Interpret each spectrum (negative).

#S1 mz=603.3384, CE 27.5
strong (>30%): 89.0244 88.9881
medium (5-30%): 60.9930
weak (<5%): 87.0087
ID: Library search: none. Tentative formulas, best first: C30H51O12- (94% of fragment height). If C30H51O12-: fragment formulas: 89.0244 C3H5O3-, 88.9881 C2HO4-, 60.9930 CHO3-.

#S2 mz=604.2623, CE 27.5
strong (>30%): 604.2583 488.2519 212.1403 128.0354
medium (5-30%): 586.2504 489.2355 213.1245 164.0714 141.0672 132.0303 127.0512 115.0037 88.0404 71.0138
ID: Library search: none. Tentative formulas, best first: C28H38N5O10- (90% of fragment height). Low-mass fragments fit 141.0672 C6H9N2O2-, 128.0354 C5H6NO3-, 127.0512 C5H7N2O2-, 115.0037 C4H3O4-, 88.0404 C3H6NO2-, 71.0138 C3H3O2-.

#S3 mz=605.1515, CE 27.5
strong (>30%): 503.1195 [C24H23O12-] 461.1091 [C22H21O11-] 299.0559 [C16H11O6-] 284.0325 [C15H8O6-•]
medium (5-30%): 488.0960 446.0858 298.0481 283.0249 255.0299 125.0244 [C6H5O3-] 99.0452 [C5H7O2-] 59.0138 [C2H3O2-] 57.0345 [C3H5O-]
weak (<5%): 285.0378
ID: [M-H]- of C28H30O15; a weak lead is Oxytroflavoside D, COc1cc(O)c2c(=O)c(OC3OC(COC(=O)CC(C)(O)CC(=O)O)C(O)C(O)C3O)c(-c3ccc(O)cc3)oc2c1 or something close to it.

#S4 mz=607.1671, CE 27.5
strong (>30%): 575.1404 [C27H27O14- (CH4O lost)] 473.1091 [C23H21O11-] 353.0663 [C19H13O7-]
medium (5-30%): 557.1300 [C27H25O13- (CH6O2 lost)] 489.1029 [C23H21O12-] 459.0939 [C22H19O11-] 383.0775 [C20H15O8-] 369.0614 [C19H13O8-] 339.0509 [C18H11O7-] 323.0559 [C18H11O6-] 311.0558 [C17H11O6-] 297.0765 [C17H13O5-] 295.0612 [C17H11O5-] 283.0610 [C16H11O5-]
ID: [M-H]- of C28H32O15; a weak lead is COc1c(C2OC(CO)C(O)C(O)C2O)c(O)c2c(=O)cc(-c3ccc(O)cc3)oc2c1C1OC(CO)C(O)C(O)C1O or something close to it. Likely class: Flavonoids.

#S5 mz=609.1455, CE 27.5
strong (>30%): 609.1458 [precursor] 447.0930 [C21H19O11-] 357.0614 [C18H13O8-] 327.0508 [C17H11O7-]
medium (5-30%): 489.1036 [C23H21O12-] 399.0714 [C20H15O9-] 369.0611 [C19H13O8-] 339.0507 [C18H11O7-] 299.0553 298.0481 [C16H10O6-•] 297.0404 [C16H9O6-] 285.0403 [C15H9O6-] 133.0296 [C8H5O2-] 121.0296 [C7H5O2-]
ID: [M-H]- of C27H30O16; a weak lead is Orientin 7-glucoside, O=c1cc(-c2ccc(O)c(O)c2)oc2c(C3OC(CO)C(O)C(O)C3O)c(OC3OC(CO)C(O)C(O)C3O)cc(O)c12 or something close to it.

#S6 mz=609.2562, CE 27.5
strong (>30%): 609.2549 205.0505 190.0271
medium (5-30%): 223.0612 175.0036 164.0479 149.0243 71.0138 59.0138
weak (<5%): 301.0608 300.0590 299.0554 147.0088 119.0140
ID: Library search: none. No formula scored well. Low-mass fragments fit 71.0138 C3H3O2-, 59.0138 C2H3O2-.

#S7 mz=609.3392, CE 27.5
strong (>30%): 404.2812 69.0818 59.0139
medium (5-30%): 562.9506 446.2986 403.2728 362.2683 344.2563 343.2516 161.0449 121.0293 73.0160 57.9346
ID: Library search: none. No formula scored well. Low-mass fragments fit 121.0293 C7H5O2-, 59.0139 C2H3O2-.

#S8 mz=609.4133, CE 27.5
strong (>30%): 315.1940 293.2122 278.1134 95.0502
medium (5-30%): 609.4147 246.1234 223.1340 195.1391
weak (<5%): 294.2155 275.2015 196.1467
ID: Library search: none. No formula scored well. Low-mass fragments fit 95.0502 C6H7O-.

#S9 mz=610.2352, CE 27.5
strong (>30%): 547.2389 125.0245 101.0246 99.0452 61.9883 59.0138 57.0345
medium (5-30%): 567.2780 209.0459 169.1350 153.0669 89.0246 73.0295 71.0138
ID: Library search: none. No formula scored well. Low-mass fragments fit 169.1350 C9H17N2O-, 153.0669 C7H9N2O2-, 125.0245 C6H5O3-, 101.0246 C4H5O3-, 99.0452 C5H7O2-, 89.0246 C3H5O3-, 73.0295 C3H5O2-, 71.0138 C3H3O2-, 59.0138 C2H3O2-, 57.0345 C3H5O-.

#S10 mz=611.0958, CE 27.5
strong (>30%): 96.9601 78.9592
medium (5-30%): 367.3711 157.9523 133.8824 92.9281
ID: Reads as inorganic or metal-containing ion.

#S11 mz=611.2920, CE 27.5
strong (>30%): 397.1347 [C15H25O12-] 213.1495 [C12H21O3-]
medium (5-30%): 415.1454 [C15H27O13-] 195.1389 [C12H19O2-] 183.1390 [C11H19O2-] 113.0244 [C5H5O3-] 101.0244 [C4H5O3-] 89.0244 [C3H5O3-] 71.0138 [C3H3O2-] 59.0138 [C2H3O2-]
weak (<5%): 235.0824 [C9H15O7-] 125.0243 [C6H5O3-] 119.0350 61.9883
ID: Ion formula probably C27H47O15-.

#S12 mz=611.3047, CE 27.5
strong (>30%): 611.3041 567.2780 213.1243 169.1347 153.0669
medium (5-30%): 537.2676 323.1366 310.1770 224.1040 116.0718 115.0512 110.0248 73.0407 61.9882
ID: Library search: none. Tentative formulas, best first: C27H43N6O10- (94% of fragment height). Low-mass fragments fit 169.1347 C9H17N2O-, 153.0669 C7H9N2O2-, 116.0718 C5H10NO2-, 115.0512 C4H7N2O2-, 110.0248 C5H4NO2-, 73.0407 C2H5N2O-.

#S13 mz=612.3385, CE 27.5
strong (>30%): 390.2649 [C23H36NO4-] 330.2436 [C21H32NO2-] 329.2359 [C21H31NO2-•] 59.0138 [C2H3O2-]
medium (5-30%): 492.2973 [C27H42NO7-] 389.2573 [C23H35NO4-•] 348.2540 [C21H34NO3-] 161.0454 [C6H9O5-] 121.0296 [C7H5O2-] 108.0218 71.0138 [C3H3O2-] 61.9883
weak (<5%): 122.0379 101.0244 [C4H5O3-]
ID: Ion formula probably C31H50NO11-.

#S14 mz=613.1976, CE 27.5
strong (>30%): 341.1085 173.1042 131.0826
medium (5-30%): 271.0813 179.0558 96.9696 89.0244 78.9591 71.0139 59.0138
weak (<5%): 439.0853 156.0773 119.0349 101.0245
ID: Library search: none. No formula scored well. Low-mass fragments fit 173.1042 C6H13N4O2-, 131.0826 C5H11N2O2-, 89.0244 C3H5O3-, 71.0139 C3H3O2-, 59.0138 C2H3O2-.

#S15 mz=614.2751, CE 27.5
strong (>30%): 306.0767 143.0460 [C5H7N2O3-]
medium (5-30%): 288.0669 272.0889 [C10H14N3O6-] 254.0778 [C10H12N3O5-] 179.0457 [C8H7N2O3-] 160.0070 [C5H6NO3S-] 128.0354 [C5H6NO3-] 99.0564 [C4H7N2O-] 87.0562 [C3H7N2O-] 74.0246 [C2H4NO2-]
weak (<5%): 531.9085 161.0081 58.0295 [C2H4NO-]
ID: Ion C28H44N3O10S-, likely [M-H]- of C28H45N3O10S; structure open. Likely class: Carboxylic acids and derivatives.

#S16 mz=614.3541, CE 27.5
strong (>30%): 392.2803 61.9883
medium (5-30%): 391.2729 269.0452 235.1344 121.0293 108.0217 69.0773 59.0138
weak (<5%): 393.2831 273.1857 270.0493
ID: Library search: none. Tentative formulas, best first: C31H52NO11- (82% of fragment height). If C31H52NO11-: fragment formulas: 392.2803 C23H38NO4-, 269.0452 C15H9O5-, 235.1344 C14H19O3-, 121.0293 C7H5O2-, 59.0138 C2H3O2-.

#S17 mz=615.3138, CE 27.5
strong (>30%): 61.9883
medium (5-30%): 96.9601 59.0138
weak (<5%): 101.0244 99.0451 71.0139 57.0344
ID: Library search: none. Tentative formulas, best first: C29H47N2O12- (83% of fragment height). Low-mass fragments fit 59.0138 C2H3O2-.

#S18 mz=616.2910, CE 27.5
strong (>30%): 306.0764 [C10H16N3O6S-] 143.0462 [C5H7N2O3-]
medium (5-30%): 616.2898 [precursor] 288.0655 [C10H14N3O5S-] 272.0887 [C10H14N3O6-] 254.0786 [C10H12N3O5-] 210.0889 [C9H12N3O3-] 179.0464 [C8H7N2O3-] 160.0076 [C5H6NO3S-] 128.0355 [C5H6NO3-] 99.0564 [C4H7N2O-] 74.0247 [C2H4NO2-]
weak (<5%): 146.0457 [C5H8NO4-] 58.0296 [C2H4NO-]
ID: Ion formula probably C28H46N3O10S-.

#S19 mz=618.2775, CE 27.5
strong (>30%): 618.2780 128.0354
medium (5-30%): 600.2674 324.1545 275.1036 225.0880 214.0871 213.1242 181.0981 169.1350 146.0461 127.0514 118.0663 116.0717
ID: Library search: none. No formula scored well. Mass differences fit H2O to 600.2674. Low-mass fragments fit 169.1350 C9H17N2O-, 146.0461 C5H8NO4-, 128.0354 C5H6NO3-, 127.0514 C5H7N2O2-, 118.0663 C8H8N-, 116.0717 C5H10NO2-.

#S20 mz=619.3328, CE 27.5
strong (>30%): 517.3013 [C26H45O10-] 475.2910 [C24H43O9-] 59.0138 [C2H3O2-]
medium (5-30%): 619.3335 [precursor] 557.3340 [C29H49O10- (CH2O3 lost)] 457.2802 [C24H41O8-] 313.2388 [C18H33O4-] 295.2281 [C18H31O3-] 113.0245 [C5H5O3-] 101.0244 [C4H5O3-] 89.0244 [C3H5O3-] 85.0296 [C4H5O2-] 71.0138 [C3H3O2-] 57.0344 [C3H5O-]
ID: Ion C30H51O13-, likely [M-H]- of C30H52O13; structure open.
Structure candidates for C30H52O13 [M-H]-, most likely first: 0.10 CC(CCCC=CCC=CCCCCCCCC(=O)O)OC1OC(CO)C(O)C(O)C1OC1OC(CO)C(O)C(O)C1O; 0.90 other

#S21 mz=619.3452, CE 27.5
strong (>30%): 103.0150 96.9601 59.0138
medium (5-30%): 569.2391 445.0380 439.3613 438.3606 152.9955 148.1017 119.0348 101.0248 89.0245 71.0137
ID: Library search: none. No formula scored well. Low-mass fragments fit 101.0248 C4H5O3-, 89.0245 C3H5O3-, 71.0137 C3H3O2-, 59.0138 C2H3O2-.

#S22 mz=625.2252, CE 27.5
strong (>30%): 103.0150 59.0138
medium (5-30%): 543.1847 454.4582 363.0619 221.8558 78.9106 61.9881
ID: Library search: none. Tentative formulas, best first: C28H37N2O14- (72% of fragment height). Low-mass fragments fit 59.0138 C2H3O2-.

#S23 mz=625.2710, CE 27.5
strong (>30%): 625.2711 [precursor] 481.2286 [C21H37O12-] 463.2182 [C21H35O11-] 113.0244 [C5H5O3-] 101.0244 [C4H5O3-] 89.0244 [C3H5O3-] 71.0138 [C3H3O2-] 59.0138 [C2H3O2-] 57.0345 [C3H5O-]
medium (5-30%): 125.0246 [C6H5O3-] 119.0351 [C4H7O4-] 99.0452 [C5H7O2-] 85.0295 [C4H5O2-] 73.0294 [C3H5O2-]
ID: Ion C27H45O16-, likely [M-H]- of C27H46O16; structure open.

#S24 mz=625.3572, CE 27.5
strong (>30%): 625.3566 [precursor] 130.0875 [C6H12NO2-]
medium (5-30%): 607.3455 [C29H47N6O8- (H2O lost)] 463.2548 [C20H37N3O9-•] 383.2300 355.1989 229.1556 [C11H21N2O3-] 185.1660 [C10H21N2O-] 180.1030 [C10H14NO2-] 140.0718 [C7H10NO2-] 113.0721 [C5H9N2O-] 61.9883
weak (<5%): 223.1093 [C11H15N2O3-] 59.0139 [C2H3O2-]
ID: Ion formula probably C29H49N6O9-.

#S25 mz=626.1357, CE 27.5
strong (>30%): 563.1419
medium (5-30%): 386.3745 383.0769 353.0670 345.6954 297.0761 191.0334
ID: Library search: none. No formula scored well.

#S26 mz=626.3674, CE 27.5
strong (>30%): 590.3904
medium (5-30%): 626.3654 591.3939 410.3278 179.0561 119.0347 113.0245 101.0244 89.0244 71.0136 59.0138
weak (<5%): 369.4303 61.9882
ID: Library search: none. No formula scored well. Mass differences fit HCl to 590.3904. Low-mass fragments fit 113.0245 C5H5O3-, 101.0244 C4H5O3-, 89.0244 C3H5O3-, 71.0136 C3H3O2-, 59.0138 C2H3O2-. Often a marker: 89.0244 (lactate); isomers are possible.

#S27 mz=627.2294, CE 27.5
strong (>30%): 405.1555 [C21H25O8-] 357.1344 [C20H21O6-] 209.0821 [C11H13O4-] 195.0660 [C10H11O4-] 165.0558 [C9H9O3-] 150.0322 [C8H6O3-•] 59.0138 [C2H3O2-]
medium (5-30%): 194.0592 [C10H10O4-•] 179.0350 [C9H7O4-] 176.0481 164.0486 161.0244 [C9H5O3-] 149.0244 [C8H5O3-] 122.0375
ID: [M+CH3COO]- of C27H36O13; a weak lead is Citrusin B, COc1cc(C(O)C(CO)Oc2c(OC)cc(C=CCO)cc2OC)ccc1OC1OC(CO)C(O)C(O)C1O or something close to it.
Structure candidates for C27H36O13 [M+CH3COO]-, most likely first: 0.38 Citrusin B, COc1cc(C(O)C(CO)Oc2c(OC)cc(C=CCO)cc2OC)ccc1OC1OC(CO)C(O)C(O)C1O; 0.62 other

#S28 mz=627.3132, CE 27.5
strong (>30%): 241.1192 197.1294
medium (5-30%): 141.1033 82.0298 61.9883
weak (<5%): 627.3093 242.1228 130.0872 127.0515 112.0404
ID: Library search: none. Tentative formulas, best first: C30H47N2O12- (89% of fragment height). If C30H47N2O12-: peaks explained: 241.1192 C11H17N2O4-, 197.1294 C10H17N2O2-, 141.1033 C7H13N2O-, 130.0872 C6H12NO2-, 82.0298 C4H4NO-.

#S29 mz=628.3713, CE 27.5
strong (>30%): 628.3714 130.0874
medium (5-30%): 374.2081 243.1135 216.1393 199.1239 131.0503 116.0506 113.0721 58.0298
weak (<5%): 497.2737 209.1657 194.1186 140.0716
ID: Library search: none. Tentative formulas, best first: C33H50N5O7- (90% of fragment height). Low-mass fragments fit 140.0716 C7H10NO2-, 130.0874 C6H12NO2-, 116.0506 C8H6N-, 113.0721 C5H9N2O-, 58.0298 C2H4NO-.

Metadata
Study organism: Pinellia ternata
Acquired on: Q Exactive
Study: Reference metabolome of Pinellia ternata, several tissues, redundant spectra removed
